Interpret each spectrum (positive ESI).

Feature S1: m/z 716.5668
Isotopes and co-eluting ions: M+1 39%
(536.480,12) <C37H62NO+ loss of C3H16O8>, (553.849,16), (554.457,100), (575.469,8)
-> Best ion formula, uncertain: C40H78NO9+. A better scan would help confirm this. Estimated probability 0.69. Eluted at 48.3 min. Collision energy 35.

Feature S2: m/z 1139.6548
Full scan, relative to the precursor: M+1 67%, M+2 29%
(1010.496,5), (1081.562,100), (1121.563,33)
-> Best ion formula, uncertain: C60H92KN8O11+. Another ion of the same compound would help confirm this. Some main peaks are unassigned, so the spectrum may be mixed. Eluted at 47.9 min. Collision energy 35.

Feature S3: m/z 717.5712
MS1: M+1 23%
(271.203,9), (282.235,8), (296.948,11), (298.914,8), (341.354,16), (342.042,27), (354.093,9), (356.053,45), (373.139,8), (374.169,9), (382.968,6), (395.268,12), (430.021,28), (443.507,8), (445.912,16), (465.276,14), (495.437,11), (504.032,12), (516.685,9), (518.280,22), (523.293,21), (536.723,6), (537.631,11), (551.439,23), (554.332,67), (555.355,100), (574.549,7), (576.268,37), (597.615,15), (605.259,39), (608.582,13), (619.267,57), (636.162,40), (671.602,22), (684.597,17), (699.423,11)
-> Best ion formula, uncertain: C40H78NO9+. What was isolated is the M+1 isotope of that ion. Eluted at 48.3 min. Collision energy 35.

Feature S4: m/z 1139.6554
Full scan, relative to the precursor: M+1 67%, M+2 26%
(1010.546,4), (1081.576,100) <C56H82KN8O11+ loss of C4H10>, (1121.627,40)
-> [M+K]+ of C60H92N8O11; probably Aureobasidin A, CCC(C)C1NC(=O)C2CCCN2C(=O)C(Cc2ccccc2)N(C)C(=O)C(Cc2ccccc2)NC(=O)C(C(C)C)N(C)C(=O)C(C(C)CC)OC(=O)C(C(C)(C)O)N(C)C(=O)C(CC(C)C)NC(=O)C(C(C)C)N(C)C1=O or a near isomer. Another ion of the same compound would help confirm this. Estimated probability 0.73. Eluted at 48.1 min. Collision energy 35.

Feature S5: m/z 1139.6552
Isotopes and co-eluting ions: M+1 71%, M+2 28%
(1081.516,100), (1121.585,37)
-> Best ion formula, uncertain: C60H92KN8O11+. Another ion of the same compound would help confirm this. Some main peaks are unassigned, so the spectrum may be mixed. Eluted at 47.9 min. Collision energy 35.

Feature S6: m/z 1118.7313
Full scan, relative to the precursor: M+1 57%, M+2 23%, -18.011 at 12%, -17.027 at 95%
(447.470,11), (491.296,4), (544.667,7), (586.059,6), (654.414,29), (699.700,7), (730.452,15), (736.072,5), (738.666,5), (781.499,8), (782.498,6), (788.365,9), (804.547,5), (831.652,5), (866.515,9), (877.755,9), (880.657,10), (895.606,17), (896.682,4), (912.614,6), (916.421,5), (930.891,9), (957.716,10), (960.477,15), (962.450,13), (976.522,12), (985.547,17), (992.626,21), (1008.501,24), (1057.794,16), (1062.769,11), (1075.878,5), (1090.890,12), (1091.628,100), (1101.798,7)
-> Best ion formula, uncertain: C60H96N9O11+. Another ion of the same compound would help confirm this. Some main peaks are unassigned, so the spectrum may be mixed. Eluted at 48.1 min. Collision energy 35.

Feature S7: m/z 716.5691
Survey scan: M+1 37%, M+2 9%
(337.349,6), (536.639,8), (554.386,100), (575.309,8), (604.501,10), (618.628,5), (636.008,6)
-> Best ion formula, uncertain: C40H78NO9+. A better scan would help confirm this. Some main peaks are unassigned, so the spectrum may be mixed. Eluted at 48.3 min. Collision energy 35.

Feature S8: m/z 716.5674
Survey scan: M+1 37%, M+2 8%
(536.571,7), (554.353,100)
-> Best ion formula, uncertain: C40H78NO9+. A better scan would help confirm this. Some main peaks are unassigned, so the spectrum may be mixed. Eluted at 48.4 min. Collision energy 35.

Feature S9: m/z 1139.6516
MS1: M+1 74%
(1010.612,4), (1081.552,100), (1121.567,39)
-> Best ion formula, uncertain: C60H92KN8O11+. Another ion of the same compound would help confirm this. Some main peaks are unassigned, so the spectrum may be mixed. Eluted at 48.1 min. Collision energy 35.

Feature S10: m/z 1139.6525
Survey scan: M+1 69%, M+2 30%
(1081.596,100) <C58H86KN6O11+ loss of C2H6N2>, (1121.631,39) <C60H90KN8O10+ loss of H2O>
-> [M+K]+ of C60H92N8O11; probably Aureobasidin A, CCC(C)C1NC(=O)C2CCCN2C(=O)C(Cc2ccccc2)N(C)C(=O)C(Cc2ccccc2)NC(=O)C(C(C)C)N(C)C(=O)C(C(C)CC)OC(=O)C(C(C)(C)O)N(C)C(=O)C(CC(C)C)NC(=O)C(C(C)C)N(C)C1=O or a near isomer. Another ion of the same compound would help confirm this. Estimated probability 0.73. Eluted at 48.0 min. Collision energy 35.

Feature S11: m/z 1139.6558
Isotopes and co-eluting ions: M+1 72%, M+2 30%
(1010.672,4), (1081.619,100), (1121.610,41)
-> Best ion formula, uncertain: C60H92KN8O11+. Another ion of the same compound would help confirm this. Eluted at 48.0 min. Collision energy 35.

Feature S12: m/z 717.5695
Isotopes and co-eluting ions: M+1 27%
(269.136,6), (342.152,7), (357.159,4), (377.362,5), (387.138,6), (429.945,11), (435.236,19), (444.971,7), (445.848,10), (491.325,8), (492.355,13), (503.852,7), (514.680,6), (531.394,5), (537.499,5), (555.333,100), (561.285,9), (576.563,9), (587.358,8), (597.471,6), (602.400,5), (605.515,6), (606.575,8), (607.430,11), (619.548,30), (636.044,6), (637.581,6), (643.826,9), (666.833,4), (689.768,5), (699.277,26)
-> Best ion formula, uncertain: C40H78NO9+. What was isolated is the M+1 isotope of that ion. Eluted at 48.3 min. Collision energy 35.

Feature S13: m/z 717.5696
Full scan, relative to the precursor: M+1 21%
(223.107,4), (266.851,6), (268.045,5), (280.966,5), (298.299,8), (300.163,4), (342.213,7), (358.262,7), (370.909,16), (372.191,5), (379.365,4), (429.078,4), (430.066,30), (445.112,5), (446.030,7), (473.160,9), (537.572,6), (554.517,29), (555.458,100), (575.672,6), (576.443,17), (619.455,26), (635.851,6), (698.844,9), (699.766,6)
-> Tentatively the lipid HexCer 34:1;O3 (C40H77NO9, [M+H]+). What was isolated is the M+1 isotope of that ion. Estimated probability 0.64. Eluted at 48.3 min. Collision energy 35.

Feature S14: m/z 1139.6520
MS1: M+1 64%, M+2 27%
(1010.513,4), (1081.568,100) <C56H82KN8O11+ loss of C4H10>, (1121.616,40)
-> [M+K]+ of C60H92N8O11; a weak lead is Aureobasidin A, CCC(C)C1NC(=O)C2CCCN2C(=O)C(Cc2ccccc2)N(C)C(=O)C(Cc2ccccc2)NC(=O)C(C(C)C)N(C)C(=O)C(C(C)CC)OC(=O)C(C(C)(C)O)N(C)C(=O)C(CC(C)C)NC(=O)C(C(C)C)N(C)C1=O or something close to it. Another ion of the same compound would help confirm this. Estimated probability 0.51. Eluted at 47.9 min. Collision energy 35.

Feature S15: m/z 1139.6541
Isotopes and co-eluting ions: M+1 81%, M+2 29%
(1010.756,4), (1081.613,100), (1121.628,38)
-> [M+K]+ of C60H92N8O11; a weak lead is Aureobasidin A, CCC(C)C1NC(=O)C2CCCN2C(=O)C(Cc2ccccc2)N(C)C(=O)C(Cc2ccccc2)NC(=O)C(C(C)C)N(C)C(=O)C(C(C)CC)OC(=O)C(C(C)(C)O)N(C)C(=O)C(CC(C)C)NC(=O)C(C(C)C)N(C)C1=O or something close to it. Another ion of the same compound would help confirm this. Estimated probability 0.67. Eluted at 48.2 min. Collision energy 35.

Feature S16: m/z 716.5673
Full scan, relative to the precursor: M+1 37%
(536.358,13), (554.445,100) <C32H60NO6+ loss of C8H18O3>
-> Best ion formula, uncertain: C40H78NO9+. A better scan would help confirm this. Estimated probability 0.69. Eluted at 48.3 min. Collision energy 35.

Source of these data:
Source given for the study: Brassica oleracea var. capitata
MS platform: LTQ-FT (Thermo Fisher Scientific)
Sample: cultivar: YR Tenkuu; tissue: leaf; organism: Brassica oleracea var. capitata
Study: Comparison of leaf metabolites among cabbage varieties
